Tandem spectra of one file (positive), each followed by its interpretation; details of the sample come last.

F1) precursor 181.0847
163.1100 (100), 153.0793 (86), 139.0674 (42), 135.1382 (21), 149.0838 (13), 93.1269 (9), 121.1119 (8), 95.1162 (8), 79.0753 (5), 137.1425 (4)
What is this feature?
Tentative composition C10H13O3+. A better scan would help confirm this. Much of the strong signal is not assigned to this ion. tR 669 s.

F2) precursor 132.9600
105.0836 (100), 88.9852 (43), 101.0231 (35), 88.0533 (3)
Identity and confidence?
Likely inorganic or metal-containing ion. A better scan would help confirm this. (p = 0.78). tR 663 s.

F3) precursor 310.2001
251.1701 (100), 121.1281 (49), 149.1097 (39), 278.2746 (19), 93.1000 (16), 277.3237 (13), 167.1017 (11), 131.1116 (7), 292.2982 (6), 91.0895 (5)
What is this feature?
The ion is C15H29NNaO4+. Another ion of the same compound would help confirm this. Much of the strong signal is not assigned to this ion. tR 631 s.

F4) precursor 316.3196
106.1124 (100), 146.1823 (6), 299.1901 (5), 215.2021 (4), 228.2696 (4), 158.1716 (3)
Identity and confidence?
Tentative composition C19H42NO2+. A better scan would help confirm this. Much of the strong signal is not assigned to this ion. tR 673 s.

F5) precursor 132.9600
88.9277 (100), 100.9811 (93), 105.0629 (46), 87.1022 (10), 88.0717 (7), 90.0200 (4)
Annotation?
Likely inorganic or metal-containing ion. (p = 0.80). tR 683 s.

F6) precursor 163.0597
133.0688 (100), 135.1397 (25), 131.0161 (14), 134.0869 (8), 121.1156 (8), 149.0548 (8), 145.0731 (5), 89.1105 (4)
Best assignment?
Tentative composition C6H11O5+. A better scan would help confirm this. Much of the strong signal is not assigned to this ion. tR 632 s.

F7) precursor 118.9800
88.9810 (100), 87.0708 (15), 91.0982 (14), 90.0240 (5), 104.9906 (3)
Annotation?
Likely inorganic or metal-containing ion. (p = 0.80). tR 681 s.

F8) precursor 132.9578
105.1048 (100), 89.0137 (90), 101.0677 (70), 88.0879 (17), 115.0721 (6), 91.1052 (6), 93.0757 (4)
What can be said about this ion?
Likely inorganic or metal-containing ion. A better scan would help confirm this. (p = 0.51). tR 626 s.

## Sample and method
Organism or sample type: Homo sapiens
Instrument: LTQ Orbitrap Velos (Thermo Scientific)
Study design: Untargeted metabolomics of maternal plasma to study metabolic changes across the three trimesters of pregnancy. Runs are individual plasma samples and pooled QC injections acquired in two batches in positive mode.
Sample: material: maternal plasma
Data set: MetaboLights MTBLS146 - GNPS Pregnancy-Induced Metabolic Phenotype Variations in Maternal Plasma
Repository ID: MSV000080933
